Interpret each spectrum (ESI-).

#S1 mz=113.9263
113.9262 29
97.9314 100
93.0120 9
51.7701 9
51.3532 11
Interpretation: Reads as inorganic or metal-containing ion. This scan alone may not settle the call. It comes off at 430 s. Collision energy 57.

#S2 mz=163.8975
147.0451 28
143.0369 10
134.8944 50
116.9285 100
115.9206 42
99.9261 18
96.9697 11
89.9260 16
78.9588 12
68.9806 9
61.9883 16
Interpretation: Reads as inorganic or metal-containing ion. It comes off at 433 s. Collision energy 57.

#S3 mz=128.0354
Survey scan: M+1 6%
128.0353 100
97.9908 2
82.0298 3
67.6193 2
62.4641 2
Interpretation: Ion formula C5H6NO3-; adduct and structure open. This scan alone may not settle the call. It comes off at 434 s. Collision energy 57.

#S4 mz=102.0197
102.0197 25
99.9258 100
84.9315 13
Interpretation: Ion formula C3H4NO3-; adduct and structure open. This scan alone may not settle the call. The spectrum may be mixed. It comes off at 434 s. Collision energy 57.

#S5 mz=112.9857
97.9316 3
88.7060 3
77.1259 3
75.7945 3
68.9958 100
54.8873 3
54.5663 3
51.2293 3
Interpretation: Likely Trifluoroacetic acid, O=C(O)C(F)(F)F (C2HF3O2, [M-H]-). It comes off at 434 s. Collision energy 57.
Ranked candidates for C2HF3O2 [M-H]-: 0.82 Trifluoroacetic acid, O=C(O)C(F)(F)F | 0.18 not listed
Peak formulas, by exact mass: 68.9958: CF3- (loss of CO2)

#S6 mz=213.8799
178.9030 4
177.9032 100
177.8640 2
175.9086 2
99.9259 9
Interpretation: Reads as inorganic or metal-containing ion. It comes off at 435 s. Collision energy 57.

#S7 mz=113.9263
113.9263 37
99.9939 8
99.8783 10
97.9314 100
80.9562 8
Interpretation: Reads as inorganic or metal-containing ion. It comes off at 435 s. Collision energy 57.

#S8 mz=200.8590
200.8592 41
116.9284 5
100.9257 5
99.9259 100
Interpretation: Reads as inorganic or metal-containing ion. It comes off at 437 s. Collision energy 57.

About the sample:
Species named by the depositors: Eggerthella lenta
MS platform: Thermo Q Exactive HF hybrid Orbitrap
This injection: time point: TP4; chromatography: HILIC; ACQUITY UPLC BEH Amide (150 x 2.1mm,1.7um); material: Bacterial culture supernatant; arg group: HR; strain: 2243; time: 56
Study: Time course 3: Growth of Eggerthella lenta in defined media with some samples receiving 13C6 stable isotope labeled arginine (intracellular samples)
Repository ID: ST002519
